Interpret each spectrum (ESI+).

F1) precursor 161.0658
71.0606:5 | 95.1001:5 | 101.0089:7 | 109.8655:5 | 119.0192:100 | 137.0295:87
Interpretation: Likely magnesium adduct ion: MgC5H13O4+. This scan alone may not settle the call. Estimated probability 0.79. Eluted at 1.7 min.

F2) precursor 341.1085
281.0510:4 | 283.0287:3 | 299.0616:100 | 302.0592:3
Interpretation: Reads as siloxane background ion. Estimated probability 0.95. Eluted at 1.7 min.

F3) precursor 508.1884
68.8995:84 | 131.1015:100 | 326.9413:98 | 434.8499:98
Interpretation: Reads as siloxane background ion. This scan alone may not settle the call. Estimated probability 0.93. Eluted at 1.7 min.

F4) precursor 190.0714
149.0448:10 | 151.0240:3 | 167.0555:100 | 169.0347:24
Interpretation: Reads as siloxane background ion. Estimated probability 0.95. Eluted at 1.7 min.

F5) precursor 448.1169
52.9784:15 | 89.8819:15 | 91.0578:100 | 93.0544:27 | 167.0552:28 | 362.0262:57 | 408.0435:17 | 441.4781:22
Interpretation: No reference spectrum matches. Formula candidates: C20H22N3O7S+ (score 0.09, explains 46%). Eluted at 1.7 min.

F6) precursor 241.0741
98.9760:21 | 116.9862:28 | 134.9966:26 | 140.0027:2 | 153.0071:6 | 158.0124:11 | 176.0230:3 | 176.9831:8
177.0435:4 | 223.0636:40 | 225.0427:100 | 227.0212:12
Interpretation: Reads as siloxane background ion. Estimated probability 0.95. The spectrum may be mixed. Eluted at 1.7 min.

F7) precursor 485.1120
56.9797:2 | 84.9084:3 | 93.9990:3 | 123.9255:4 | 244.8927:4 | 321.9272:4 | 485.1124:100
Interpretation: Tentative composition C23H21F3N2NaO3S+. Another ion of the same compound would help confirm this. Eluted at 1.7 min.

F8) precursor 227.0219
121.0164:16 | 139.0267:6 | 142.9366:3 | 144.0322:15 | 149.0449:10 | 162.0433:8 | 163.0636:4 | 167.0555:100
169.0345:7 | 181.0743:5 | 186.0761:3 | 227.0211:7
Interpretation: Reads as siloxane background ion. Estimated probability 0.95. Eluted at 1.7 min.

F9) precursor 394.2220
51.9997:11 | 65.0418:12 | 116.9581:12 | 135.0805:44 (C9H11O+) | 166.9778:14 | 191.1633:15 | 209.1171:100 (C12H17O3+ (*C(C)(C)c1ccc(OCC(O)CO)cc1)) | 282.1123:13 (C14H18O6+•)
Interpretation: [M+NH4]+ of C21H28O6, probably Bisphenol A bis(2,3-dihydroxypropyl) ether, CC(C)(c1ccc(OCC(O)CO)cc1)c1ccc(OCC(O)CO)cc1. Likely class: Benzene and substituted derivatives. Estimated probability 0.84. Eluted at 1.7 min.
Chance of each structure for C21H28O6 [M+NH4]+: Bisphenol A bis(2,3-dihydroxypropyl) ether, CC(C)(c1ccc(OCC(O)CO)cc1)c1ccc(OCC(O)CO)cc1 (0.84) | not listed (0.16)

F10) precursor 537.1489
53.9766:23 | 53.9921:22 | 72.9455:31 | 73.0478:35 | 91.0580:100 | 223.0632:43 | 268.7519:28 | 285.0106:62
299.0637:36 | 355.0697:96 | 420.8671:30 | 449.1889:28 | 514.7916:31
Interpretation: Reads as siloxane background ion. Estimated probability 0.95. Eluted at 1.7 min.

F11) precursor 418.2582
65.0635:19 | 135.0806:35 (C9H11O+) | 140.8174:19 | 191.1069:100 (C12H15O2+) | 209.1172:52 (C12H17O3+) | 318.3682:23
Interpretation: Tentative composition C24H36NO5+. Likely class: Benzene and substituted derivatives. Estimated probability 0.81. Eluted at 1.7 min.
Chance of each structure for C24H32O5 [M+NH4]+: CC(C)OCC(O)COc1ccc(C(C)(C)c2ccc(OCC3CO3)cc2)cc1 (in silico) (0.14) | not listed (0.86)

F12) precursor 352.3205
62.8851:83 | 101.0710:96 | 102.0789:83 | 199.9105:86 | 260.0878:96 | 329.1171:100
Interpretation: Tentative composition C22H42NO2+. This scan alone may not settle the call. Much of the strong signal is not assigned to this ion. Eluted at 1.7 min.

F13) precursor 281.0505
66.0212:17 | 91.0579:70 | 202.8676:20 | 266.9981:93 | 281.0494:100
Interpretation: Reads as siloxane background ion. This scan alone may not settle the call. Estimated probability 0.93. Eluted at 1.7 min.

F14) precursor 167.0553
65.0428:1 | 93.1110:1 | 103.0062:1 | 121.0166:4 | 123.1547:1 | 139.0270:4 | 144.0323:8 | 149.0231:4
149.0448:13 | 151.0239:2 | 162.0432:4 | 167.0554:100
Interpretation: [M+H]+ of C5H10O6; best candidate, uncertain: Xylonic acid, O=C(O)C(O)C(O)C(O)CO. Eluted at 1.7 min.

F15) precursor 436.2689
70.0234:19 | 103.8959:19 | 135.0808:31 (C9H11O+) | 159.8966:22 | 209.1169:100 (C12H17O3+) | 385.9232:22
Interpretation: Tentative composition C24H38NO6+. Estimated probability 0.62. Eluted at 1.7 min.

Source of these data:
Species: Homo sapiens
MS platform: Thermo Scientific Q Exactive Orbitrap
Clinical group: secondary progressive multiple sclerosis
Method: lipidomics positive mode
Time: run-in end (before transplantation)
Treatment: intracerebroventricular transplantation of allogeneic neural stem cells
Material: cerebrospinal fluid
Run details: time group: REND
Dataset: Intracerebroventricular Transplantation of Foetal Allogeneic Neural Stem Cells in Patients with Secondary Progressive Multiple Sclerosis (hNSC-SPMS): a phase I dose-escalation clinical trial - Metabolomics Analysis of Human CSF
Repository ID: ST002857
